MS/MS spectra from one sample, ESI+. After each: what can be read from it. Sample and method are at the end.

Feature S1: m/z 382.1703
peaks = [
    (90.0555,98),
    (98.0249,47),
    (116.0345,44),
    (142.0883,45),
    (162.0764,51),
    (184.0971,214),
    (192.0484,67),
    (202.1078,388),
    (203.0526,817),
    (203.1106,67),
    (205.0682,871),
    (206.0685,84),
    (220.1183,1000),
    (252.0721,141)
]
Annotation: Tentatively CC(C)(COC1OC(CO)C(O)C(O)C1O)C(O)C(=O)NCCC(=O)O or a related isomer (C15H27NO10, [M+H]+). Likely class: Fatty Acyls. Confidence 0.54. RT 44 s.
Annotated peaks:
- 252.0721 C8H14NO8+
- 220.1183 C9H18NO5+
- 202.1078 C9H16NO4+
- 184.0971 C9H14NO3+
- 162.0764 C6H12NO4+
- 116.0345 C4H6NO3+
- 90.0555 C3H8NO2+
Possible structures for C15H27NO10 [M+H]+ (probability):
- CC(C)(COC1OC(CO)C(O)C(O)C1O)C(O)C(=O)NCCC(=O)O 23%
- something else 77%

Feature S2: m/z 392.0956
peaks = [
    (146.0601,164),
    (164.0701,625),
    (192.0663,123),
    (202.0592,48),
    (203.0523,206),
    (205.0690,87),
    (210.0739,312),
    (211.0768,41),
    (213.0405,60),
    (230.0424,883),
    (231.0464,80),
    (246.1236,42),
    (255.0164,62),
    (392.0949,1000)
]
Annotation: C16H19NNaO9+; most likely C16H19NO9 as [M+Na]+. No structure assigned. A better scan would help confirm this. Confidence 0.90. RT 34 s.
Annotated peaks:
- 392.0949 precursor
- 230.0424 C10H9NNaO4+
- 210.0739 C8H13NNaO4+
- 205.0690 C6H14NaO6+
- 203.0523 C6H12NaO6+
- 192.0663 C10H10NO3+
- 164.0701 C9H10NO2+
- 146.0601 C9H8NO+
Possible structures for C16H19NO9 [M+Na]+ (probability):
- O=C(O)CC1(OC2OC(CO)C(O)C(O)C2O)C(=O)Nc2ccccc21 15%
- something else 85%

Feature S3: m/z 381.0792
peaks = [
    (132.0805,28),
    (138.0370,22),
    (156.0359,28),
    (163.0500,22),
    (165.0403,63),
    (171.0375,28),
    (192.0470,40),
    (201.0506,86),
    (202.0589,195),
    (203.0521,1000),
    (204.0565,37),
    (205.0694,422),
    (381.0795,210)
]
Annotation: The ion is C15H18NaO10+. A better scan would help confirm this. Confidence 0.93. RT 16 s.
Annotated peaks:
- 381.0795 precursor
- 205.0694 C8H13O6+
- 203.0521 C6H12NaO6+
- 202.0589 C10H11NaO3+•

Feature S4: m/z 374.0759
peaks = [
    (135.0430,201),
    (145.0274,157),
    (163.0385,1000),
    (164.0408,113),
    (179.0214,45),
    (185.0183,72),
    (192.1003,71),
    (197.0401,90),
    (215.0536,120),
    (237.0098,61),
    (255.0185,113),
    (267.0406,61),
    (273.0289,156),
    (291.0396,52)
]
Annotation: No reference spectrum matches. Formula: undetermined. RT 57 s.

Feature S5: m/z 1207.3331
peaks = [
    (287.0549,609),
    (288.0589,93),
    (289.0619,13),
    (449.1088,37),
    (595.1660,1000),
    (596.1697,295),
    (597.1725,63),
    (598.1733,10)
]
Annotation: Ion formula probably C54H63O31+. Another ion of the same compound would help confirm this. Some main peaks are unassigned, so the spectrum may be mixed. RT 191 s.

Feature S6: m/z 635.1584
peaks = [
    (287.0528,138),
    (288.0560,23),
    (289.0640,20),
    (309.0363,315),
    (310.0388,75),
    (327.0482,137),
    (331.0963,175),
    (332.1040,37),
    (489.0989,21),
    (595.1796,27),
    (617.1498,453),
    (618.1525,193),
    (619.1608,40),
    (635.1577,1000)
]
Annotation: C27H32NaO16+; most likely C27H32O16 as [M+Na]+. No structure assigned. Confidence 0.87. RT 189 s.
Annotated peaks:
- 635.1577 precursor
- 617.1498 C27H30NaO15+ (H2O lost)
- 489.0989 C21H22NaO12+
- 331.0963 C21H15O4+
- 309.0363 C15H10NaO6+
- 287.0528 C13H12NaO6+

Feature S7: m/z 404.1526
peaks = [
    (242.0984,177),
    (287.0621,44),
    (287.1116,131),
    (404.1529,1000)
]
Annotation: C15H27NNaO10+; most likely C15H27NO10 as [M+Na]+. No structure assigned. A better scan would help confirm this. Confidence 0.87. RT 43 s.
Annotated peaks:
- 404.1529 precursor
- 287.1116 C13H19O7+
- 242.0984 C9H17NNaO5+
Possible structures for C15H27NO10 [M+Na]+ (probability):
- CC(C)(COC1OC(CO)C(O)C(O)C1O)C(O)C(=O)NCCC(=O)O 15%
- something else 85%

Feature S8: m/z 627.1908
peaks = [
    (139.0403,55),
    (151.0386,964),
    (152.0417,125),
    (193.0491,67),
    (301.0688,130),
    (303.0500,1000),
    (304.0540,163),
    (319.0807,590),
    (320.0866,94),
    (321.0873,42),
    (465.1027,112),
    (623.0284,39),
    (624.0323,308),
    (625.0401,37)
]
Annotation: Ion formula probably C28H35O16+. Confidence 0.67. RT 211 s.
Annotated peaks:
- 465.1027 C21H21O12+
- 319.0807 C16H15O7+
- 303.0500 C15H11O7+
- 301.0688 C16H13O6+
- 193.0491 C10H9O4+
- 151.0386 C8H7O3+

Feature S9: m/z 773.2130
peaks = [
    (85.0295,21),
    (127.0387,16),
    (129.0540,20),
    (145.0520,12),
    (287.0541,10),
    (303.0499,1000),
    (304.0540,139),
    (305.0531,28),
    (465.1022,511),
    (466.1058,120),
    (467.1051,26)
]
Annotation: Tentatively CC1OC(OCC2OC(Oc3cc(O)c4c(=O)c(OC5OC(CO)C(O)C(O)C5O)c(-c5ccc(O)c(O)c5)oc4c3)C(O)C(O)C2O)C(O)C(O)C1O or a related isomer (C33H40O21, [M+H]+). Confidence 0.53. RT 213 s.
Annotated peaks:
- 465.1022 C21H21O12+
- 303.0499 C15H11O7+

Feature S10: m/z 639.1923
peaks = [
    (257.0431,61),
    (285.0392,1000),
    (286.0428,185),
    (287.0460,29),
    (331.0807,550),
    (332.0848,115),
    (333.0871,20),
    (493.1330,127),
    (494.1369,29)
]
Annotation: Likely Ombuoside, COc1cc(O)c2c(=O)c(OC3OC(COC4OC(C)C(O)C(O)C4O)C(O)C(O)C3O)c(-c3ccc(OC)c(O)c3)oc2c1 or a close isomer (C29H34O16, [M+H]+). Likely class: Flavonoids. Confidence 0.78. RT 235 s.
Annotated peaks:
- 493.1330 C23H25O12+
- 331.0807 C17H15O7+
- 285.0392 C15H9O6+
- 257.0431 C14H9O5+

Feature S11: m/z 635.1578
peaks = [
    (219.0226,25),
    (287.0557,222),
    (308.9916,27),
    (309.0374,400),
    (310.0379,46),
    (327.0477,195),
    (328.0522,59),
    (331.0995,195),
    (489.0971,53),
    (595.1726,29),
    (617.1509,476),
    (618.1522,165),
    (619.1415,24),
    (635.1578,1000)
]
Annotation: C27H32NaO16+; most likely C27H32O16 as [M+Na]+. No structure assigned. Confidence 0.87. RT 188 s.
Annotated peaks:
- 635.1578 precursor
- 489.0971 C21H22NaO12+
- 331.0995 C12H20NaO9+
- 327.0477 C15H12NaO7+
- 308.9916 C5H9O15+
- 287.0557 C15H11O6+

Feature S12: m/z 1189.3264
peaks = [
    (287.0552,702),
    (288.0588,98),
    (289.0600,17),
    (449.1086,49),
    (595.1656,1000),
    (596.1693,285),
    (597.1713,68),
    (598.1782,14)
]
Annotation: Ion formula probably C54H61O30+. Some main peaks are unassigned, so the spectrum may be mixed. RT 192 s.

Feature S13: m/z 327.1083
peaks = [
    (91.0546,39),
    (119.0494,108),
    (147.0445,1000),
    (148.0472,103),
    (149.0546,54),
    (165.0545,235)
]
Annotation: Likely Coumaroyl Hexoside, O=C(C=Cc1ccc(O)cc1)OC1OC(CO)C(O)C(O)C1O or a close isomer (C15H18O8, [M+H]+). Likely class: Cinnamic acids and derivatives. Confidence 0.80. RT 72 s.
Annotated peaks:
- 165.0545 C9H9O3+
- 147.0445 C9H7O2+
- 119.0494 C8H7O+
Possible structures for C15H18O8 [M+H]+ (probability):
- Coumaroyl Hexoside, O=C(C=Cc1ccc(O)cc1)OC1OC(CO)C(O)C(O)C1O 16%
- O=C(O)C=Cc1ccc(OC2OC(CO)C(O)C(O)C2O)cc1 7%
- O=C(C=Cc1ccccc1O)OC1OC(CO)C(O)C(O)C1O 4%
- O=C(C=Cc1ccc(O)cc1)OCC1OC(O)C(O)C(O)C1O 3%
- O=c1ccc2c(o1)CC(OC1OC(CO)C(O)C(O)C1O)C=C2 3%
- something else 67%

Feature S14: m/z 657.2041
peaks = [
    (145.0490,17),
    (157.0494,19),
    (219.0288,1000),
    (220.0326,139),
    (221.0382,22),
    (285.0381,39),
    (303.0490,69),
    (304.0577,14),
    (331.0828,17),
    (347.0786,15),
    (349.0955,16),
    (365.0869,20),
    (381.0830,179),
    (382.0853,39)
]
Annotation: C29H37O17+; most likely C29H36O17 as [M+H]+. No structure assigned. Confidence 0.87. RT 229 s.
Annotated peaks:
- 381.0830 C17H17O10+
- 303.0490 C15H11O7+
- 219.0288 C11H7O5+

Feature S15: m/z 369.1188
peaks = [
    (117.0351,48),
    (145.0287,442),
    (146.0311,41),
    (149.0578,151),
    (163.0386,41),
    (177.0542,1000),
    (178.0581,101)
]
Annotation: [M+H]+ of C17H20O9; best candidate, uncertain: 3-O-Feruloylquinic acid, COc1cc(C=CC(=O)OC2CC(O)(C(=O)O)CC(O)C2O)ccc1O. Confidence 0.55. RT 142 s.
Annotated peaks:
- 177.0542 C10H9O3+
- 163.0386 C9H7O3+
- 145.0287 C9H5O2+
Possible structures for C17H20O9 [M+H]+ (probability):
- 3-O-Feruloylquinic acid, COc1cc(C=CC(=O)OC2CC(O)(C(=O)O)CC(O)C2O)ccc1O 55%
- COc1ccc(C=CC(=O)OC2CC(O)(C(=O)O)CC(O)C2O)cc1O 8%
- 4-Feruloylquinic acid, COc1cc(C=CC(=O)OC2C(O)CC(O)(C(=O)O)CC2O)ccc1O 4%
- something else 33%

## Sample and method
Source given for the study: food metagenome
Mass spectrometer: maXis
Method: dilution 1x
Material: orchard view cherry
Title: GFOP - subsets - Qemistree
Repository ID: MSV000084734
